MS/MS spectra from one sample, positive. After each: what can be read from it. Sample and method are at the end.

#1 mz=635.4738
171.1386; 95 [C10H19O2+] | 172.1420; 9 | 199.1696; 5 [C12H23O2+] | 227.2012; 100 [C14H27O2+] | 228.2043; 14
311.2948; 10 [C20H39O2+]
ID: [M+H]+ of C34H66O10; a weak lead is CCCCCCCCCCCC(=O)OCCOCCOCCOCCOCCOCCOCCOC(=O)CCCCCCC or something close to it. (p = 0.69). tR 405 s.
Ranked candidates for C34H66O10 [M+H]+: CCCCCCCCCCCC(=O)OCCOCCOCCOCCOCCOCCOCCOC(=O)CCCCCCC: 69%; none of these: 31%

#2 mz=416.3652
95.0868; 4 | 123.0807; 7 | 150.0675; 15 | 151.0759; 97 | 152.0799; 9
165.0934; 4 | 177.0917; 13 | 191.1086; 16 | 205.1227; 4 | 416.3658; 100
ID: Tentative formulas, best first: C24H51NO2P+ (63% of fragment height). tR 530 s.

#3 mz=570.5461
254.2831; 9 | 266.2849; 19 [C18H36N+] | 284.2950; 35 [C18H38NO+] | 285.2983; 8 | 302.3067; 9 [C18H40NO2+]
534.5264; 19 [C35H68NO2+ loss of 2 H2O] | 550.5178; 7 | 552.5355; 100 [C35H70NO3+ loss of H2O] | 553.5391; 32 | 570.5453; 65 [C35H72NO4+ (precursor)]
ID: Tentatively the lipid Cer 35:0;O3 (C35H71NO4, [M+H]+). (p = 0.52). tR 519 s.

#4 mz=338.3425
81.0708; 7 [C6H9+] | 83.0859; 12 [C6H11+] | 97.1012; 14 [C7H13+] | 111.1163; 7 [C8H15+] | 114.0926; 10 [C6H12NO+]
128.1074; 5 [C7H14NO+] | 303.3031; 12 | 321.3169; 25 [C22H41O+ loss of NH3] | 322.3187; 7 | 338.3417; 100 [C22H44NO+ (precursor)]
ID: Tentatively the lipid FA 22:1 amide (C22H43NO, [M+H]+). (p = 0.50). tR 449 s.

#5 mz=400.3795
81.0711; 3 | 147.1195; 4 | 149.0629; 5 | 264.1532; 4 | 310.7846; 5
311.2949; 100 [C20H39O2+ loss of C4H11NO] | 312.2997; 22 | 400.3781; 91 [C24H50NO3+ (precursor)]
ID: Ion formula C24H50NO3+; adduct and structure open. A better scan would help confirm this. (p = 0.91). tR 546 s.

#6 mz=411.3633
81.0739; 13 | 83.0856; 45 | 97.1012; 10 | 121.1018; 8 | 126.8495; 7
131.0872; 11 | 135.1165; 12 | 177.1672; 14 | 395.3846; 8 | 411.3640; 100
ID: Ion formula probably C29H47O+. A better scan would help confirm this. tR 544 s.

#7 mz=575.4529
171.1365; 4 | 199.1697; 98 [C12H23O2+] | 200.1741; 12 | 227.2009; 100 [C14H27O2+] | 228.2046; 11
255.2324; 5 [C16H31O2+]
ID: [M+H]+ of C32H62O8; probably CCCCCCCCCCCC(=O)OCCOCCOCCOCCOCCOC(=O)CCCCCCCCC or a near isomer. (p = 0.71). tR 451 s.
Ranked candidates for C32H62O8 [M+H]+: CCCCCCCCCCCC(=O)OCCOCCOCCOCCOCCOC(=O)CCCCCCCCC: 71%; none of these: 29%

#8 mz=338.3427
81.0710; 6 [C6H9+] | 83.0861; 13 [C6H11+] | 97.1016; 13 [C7H13+] | 111.1158; 9 | 128.1083; 7 [C7H14NO+]
142.1243; 6 | 303.3046; 14 [C22H39+ loss of H2O + NH3] | 321.3154; 36 [C22H41O+ loss of NH3] | 322.3174; 6 | 338.3419; 100 [C22H44NO+ (precursor)]
ID: Tentatively the lipid FA 22:1 amide (C22H43NO, [M+H]+). (p = 0.50). tR 448 s.

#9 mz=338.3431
83.0857; 19 [C6H11+] | 85.1021; 6 [C6H13+] | 95.0853; 6 [C7H11+] | 97.1022; 10 [C7H13+] | 111.1163; 9 [C8H15+]
170.1551; 11 [C10H20NO+] | 226.2207; 6 | 303.3054; 10 [C22H39+ loss of H2O + NH3] | 321.3158; 26 [C22H41O+ loss of NH3] | 338.3416; 100 [C22H44NO+ (precursor)]
ID: Tentatively the lipid FA 22:1 amide (C22H43NO, [M+H]+). (p = 0.53). tR 448 s.

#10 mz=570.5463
254.2836; 7 [C17H36N+] | 266.2856; 16 [C18H36N+] | 284.2946; 34 [C18H38NO+] | 302.3050; 6 [C18H40NO2+] | 534.5240; 14 [C35H68NO2+ loss of 2 H2O]
535.5282; 8 | 550.5208; 10 | 552.5367; 100 [C35H70NO3+ loss of H2O] | 553.5381; 23 | 570.5453; 57 [C35H72NO4+ (precursor)]
ID: Tentatively the lipid Cer 35:0;O3 (C35H71NO4, [M+H]+). (p = 0.52). tR 518 s.

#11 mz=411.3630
83.0854; 23 [C6H11+] | 97.0653; 15 [C6H9O+] | 97.1021; 8 [C7H13+] | 109.0658; 8 [C7H9O+] | 121.1007; 7 [C9H13+]
128.0618; 5 [C10H8+•] | 133.1011; 4 [C10H13+] | 135.1160; 6 | 139.1468; 8 | 411.3612; 100 [C29H47O+ (precursor)]
ID: Ion formula probably C29H47O+. A better scan would help confirm this. (p = 0.89). tR 542 s.
Ranked candidates for C29H46O [M+H]+: Stigmasta-4,22-dien-3-one, CCC(C=CC(C)C1CCC2C3CCC4=CC(=O)CCC4(C)C3CCC12C)C(C)C: 11%; CCC(=CCC(C)C)C(C)C1CCC2C3CCC4=CC(=O)CCC4(C)C3CCC12C: 10%; C=C(C)C(C)(C)CCC(C)C1CCC2C3CCC4=CC(=O)CCC4(C)C3CCC12C: 6%; C=C(CCC(C)C1CCC2C3CCC4=CC(=O)CCC4(C)C3CCC12C)C(C)(C)C: 6%; none of these: 67%

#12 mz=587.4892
199.1678; 4 | 227.2014; 92 [C14H27O2+] | 228.2054; 14 | 255.2329; 100 [C16H31O2+] | 256.2357; 13
283.2653; 4
ID: Ion formula probably C34H67O7+. (p = 0.90). tR 519 s.

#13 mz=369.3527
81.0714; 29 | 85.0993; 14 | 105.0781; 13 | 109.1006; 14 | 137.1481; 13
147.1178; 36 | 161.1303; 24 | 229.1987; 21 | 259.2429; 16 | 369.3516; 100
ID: Ion formula probably C27H45+. tR 548 s.

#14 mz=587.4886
199.1693; 5 [C12H23O2+] | 227.2013; 100 [C14H27O2+] | 228.2047; 12 | 255.2326; 95 [C16H31O2+] | 256.2358; 16
283.2632; 6 [C18H35O2+]
ID: Ion formula probably C34H67O7+. (p = 0.90). tR 519 s.

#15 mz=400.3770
85.1012; 6 [C6H13+] | 93.0675; 5 | 109.0648; 13 [C7H9O+] | 123.1169; 5 [C9H15+] | 297.2542; 4
311.2950; 100 [C20H39O2+ loss of C4H11NO] | 312.2998; 17 | 313.3011; 6 | 381.3589; 6 | 400.3772; 90 [C24H50NO3+ (precursor)]
ID: Ion formula C24H50NO3+; adduct and structure open. A better scan would help confirm this. (p = 0.92). tR 543 s.

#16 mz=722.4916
327.0763; 36 | 383.1418; 24 | 439.2009; 51 | 495.2669; 79 [C30H40O4P+] | 496.2671; 25
551.3268; 17 [C34H48O4P+] | 607.3901; 27 [C38H56O4P+] | 608.3951; 16 | 663.4516; 100 [C42H64O4P+ loss of C2H5NO] | 664.4604; 41 [C42H65O4P+•]
ID: Ion formula probably C44H69NO5P+. (p = 0.58). tR 559 s.

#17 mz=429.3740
137.0969; 10 [C9H13O+] | 149.0976; 20 | 163.1116; 21 [C11H15O+] | 165.0905; 68 [C10H13O2+] | 166.0968; 11
177.0907; 16 [C11H13O2+] | 191.1068; 11 [C12H15O2+] | 219.1415; 10 | 427.4024; 12 | 429.3747; 100 [C29H49O2+ (precursor)]
ID: Ion formula C29H49O2+; adduct and structure open. A better scan would help confirm this. (p = 0.97). tR 536 s.

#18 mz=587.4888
199.1708; 7 [C12H23O2+] | 227.2012; 98 [C14H27O2+] | 228.2050; 15 | 255.2326; 100 [C16H31O2+] | 256.2365; 14
283.2640; 9 [C18H35O2+]
ID: Ion formula probably C34H67O7+. (p = 0.90). tR 520 s.

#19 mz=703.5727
199.1696; 4 | 227.2012; 100 [C14H27O2+] | 228.2046; 16 | 255.2324; 63 [C16H31O2+] | 256.2357; 10
283.2640; 98 [C18H35O2+] | 284.2676; 17 | 311.2961; 4
ID: [M+H]+ of C40H78O9; probably CCCCCCCCCCCCCCCC(=O)OCCOCCOCCOCCOCCOCCOC(=O)CCCCCCCCCCC or a near isomer. (p = 0.72). tR 532 s.

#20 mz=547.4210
171.1387; 81 [C10H19O2+] | 172.1420; 7 | 199.1699; 13 [C12H23O2+] | 227.2016; 100 [C14H27O2+] | 228.2048; 14
311.2961; 6 [C20H39O2+]
ID: [M+H]+ of C30H58O8; a weak lead is CCCCCCCCCCCC(=O)OCCOCCOCCOCCOCCOC(=O)CCCCCCC or something close to it. Class: Glycerolipids. (p = 0.70). tR 419 s.
Ranked candidates for C30H58O8 [M+H]+: CCCCCCCCCCCC(=O)OCCOCCOCCOCCOCCOC(=O)CCCCCCC: 70%; CCCCCCCCCCCC(=O)OCCOCCOCCOCCOCCOC(=O)C(CC)CCCC: 8%; none of these: 22%

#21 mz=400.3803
95.0864; 3 | 155.0560; 4 | 228.2006; 4 | 311.2960; 84 [C20H39O2+ loss of C4H11NO] | 312.2932; 6
313.2950; 4 | 384.3330; 5 | 397.3961; 4 | 398.3698; 7 | 400.3802; 100 [C24H50NO3+ (precursor)]
ID: Ion formula probably C24H50NO3+. A better scan would help confirm this. (p = 0.88). tR 548 s.

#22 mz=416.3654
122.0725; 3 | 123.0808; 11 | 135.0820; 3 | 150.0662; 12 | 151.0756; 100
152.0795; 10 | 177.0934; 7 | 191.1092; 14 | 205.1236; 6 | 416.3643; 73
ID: Tentative formulas, best first: C24H51NO2P+ (46% of fragment height). tR 531 s.

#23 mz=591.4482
171.1385; 89 [C10H19O2+] | 172.1422; 8 | 199.1695; 5 [C12H23O2+] | 227.2016; 100 [C14H27O2+] | 228.2048; 13
311.2958; 10 [C20H39O2+]
ID: [M+H]+ of C32H62O9; probably CCCCCCCCCCCC(=O)OCCOCCOCCOCCOCCOCCOC(=O)CCCCCCC or a near isomer. (p = 0.73). tR 412 s.
Ranked candidates for C32H62O9 [M+H]+: CCCCCCCCCCCC(=O)OCCOCCOCCOCCOCCOCCOC(=O)CCCCCCC: 73%; CCCCCCCCCCCC(=O)OCCOCCOCCOCCOCCOCCOC(=O)C(CC)CCCC: 3%; none of these: 24%

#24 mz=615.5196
199.1699; 4 [C12H23O2+] | 227.2009; 100 [C14H27O2+] | 228.2047; 13 | 255.2315; 59 [C16H31O2+] | 256.2344; 6
283.2642; 82 [C18H35O2+] | 284.2668; 17 | 311.2964; 7 [C20H39O2+]
ID: Ion formula probably C36H71O7+. (p = 0.60). tR 549 s.
Ranked candidates for C36H70O7 [M+H]+: CCCCCCCCCCCCCCCC(=O)OCCOCCOCCOCCOC(=O)CCCCCCCCCCC: 43%; none of these: 57%

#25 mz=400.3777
97.0647; 24 [C6H9O+] | 109.0648; 25 [C7H9O+] | 110.0681; 4 | 123.0820; 4 | 133.1022; 4 [C10H13+]
159.1146; 5 | 311.2962; 90 [C20H39O2+ loss of C4H11NO] | 312.2982; 13 | 313.2991; 4 | 400.3775; 100 [C24H50NO3+ (precursor)]
ID: Ion formula probably C24H50NO3+. (p = 0.83). tR 536 s.

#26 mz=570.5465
266.2845; 17 [C18H36N+] | 284.2956; 42 [C18H38NO+] | 285.2977; 7 | 302.3051; 8 [C18H40NO2+] | 534.5244; 16 [C35H68NO2+ loss of 2 H2O]
550.5188; 16 | 551.5177; 9 | 552.5342; 100 [C35H70NO3+ loss of H2O] | 553.5386; 24 | 570.5459; 60 [C35H72NO4+ (precursor)]
ID: Tentatively the lipid Cer 35:0;O3 (C35H71NO4, [M+H]+). (p = 0.51). tR 513 s.

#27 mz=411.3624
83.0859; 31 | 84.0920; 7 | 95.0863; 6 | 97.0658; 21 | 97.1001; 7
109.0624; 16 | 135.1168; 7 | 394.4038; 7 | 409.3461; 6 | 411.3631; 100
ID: Ion formula probably C29H47O+. tR 544 s.

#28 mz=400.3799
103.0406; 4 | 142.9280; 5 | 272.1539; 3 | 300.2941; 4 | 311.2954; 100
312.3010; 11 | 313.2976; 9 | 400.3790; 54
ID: Tentative formulas, best first: C24H50NO3+ (32% of fragment height). tR 553 s.

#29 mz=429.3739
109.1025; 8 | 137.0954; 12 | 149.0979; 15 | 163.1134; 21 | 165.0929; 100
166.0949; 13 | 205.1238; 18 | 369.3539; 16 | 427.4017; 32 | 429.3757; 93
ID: Ion formula probably C29H49O2+. Some main peaks are unassigned, so the spectrum may be mixed. tR 537 s.

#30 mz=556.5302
95.0865; 8 [C7H11+] | 109.1017; 7 [C8H13+] | 266.2853; 19 [C18H36N+] | 284.2943; 36 [C18H38NO+] | 520.5122; 22 [C34H66NO2+ loss of 2 H2O]
536.5037; 29 | 537.5073; 11 | 538.5205; 100 [C34H68NO3+ loss of H2O] | 539.5251; 32 | 556.5304; 63 [C34H70NO4+ (precursor)]
ID: C34H70NO4+; most likely C34H69NO4 as [M+H]+. No structure assigned. (p = 0.97). tR 507 s.

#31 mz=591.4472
143.1063; 4 | 171.1387; 90 [C10H19O2+] | 172.1404; 7 | 199.1702; 3 | 227.2012; 100 [C14H27O2+]
228.2059; 18 | 255.2339; 4 [C16H31O2+] | 311.2960; 37 [C20H39O2+] | 312.3006; 5 | 588.3876; 4
ID: [M+H]+ of C32H62O9; probably CCCCCCCCCCCC(=O)OCCOCCOCCOCCOCCOCCOC(=O)CCCCCCC or a near isomer. (p = 0.72). tR 414 s.
Ranked candidates for C32H62O9 [M+H]+: CCCCCCCCCCCC(=O)OCCOCCOCCOCCOCCOCCOC(=O)CCCCCCC: 72%; CCCCCCCCCCCC(=O)OCCOCCOCCOCCOCCOCCOC(=O)C(CC)CCCC: 3%; none of these: 25%

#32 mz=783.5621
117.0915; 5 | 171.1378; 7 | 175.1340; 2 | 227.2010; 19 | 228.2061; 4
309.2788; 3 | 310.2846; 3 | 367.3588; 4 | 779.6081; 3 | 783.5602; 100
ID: Small ions: 117.0915 C6H13O2+. tR 468 s.

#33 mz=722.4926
327.0800; 29 | 383.1398; 9 [C22H24O4P+] | 439.2049; 29 [C26H32O4P+] | 495.2651; 68 [C30H40O4P+] | 496.2669; 22
551.3272; 14 [C34H48O4P+] | 607.3854; 12 | 663.4518; 100 [C42H64O4P+ loss of C2H5NO] | 664.4569; 35 | 665.4683; 10 [C42H66O4P+ loss of C2H3NO]
ID: Ion formula probably C44H69NO5P+. (p = 0.58). tR 561 s.

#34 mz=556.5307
81.0696; 12 [C6H9+] | 254.2838; 8 [C17H36N+] | 266.2870; 22 | 284.2956; 45 [C18H38NO+] | 520.5086; 25 [C34H66NO2+ loss of 2 H2O]
536.5076; 28 | 537.5063; 10 | 538.5209; 100 [C34H68NO3+ loss of H2O] | 539.5191; 31 | 556.5292; 49 [C34H70NO4+ (precursor)]
ID: Probably Cer 34:0;O3, C34H69NO4, as [M+H]+. (p = 0.84). tR 506 s.

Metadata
Source: Homo sapiens
MS platform: maXis
Study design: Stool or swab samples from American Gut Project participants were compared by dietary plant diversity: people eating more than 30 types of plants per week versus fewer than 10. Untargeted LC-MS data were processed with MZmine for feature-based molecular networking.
Method: maXis QTOF LC-MS
Study: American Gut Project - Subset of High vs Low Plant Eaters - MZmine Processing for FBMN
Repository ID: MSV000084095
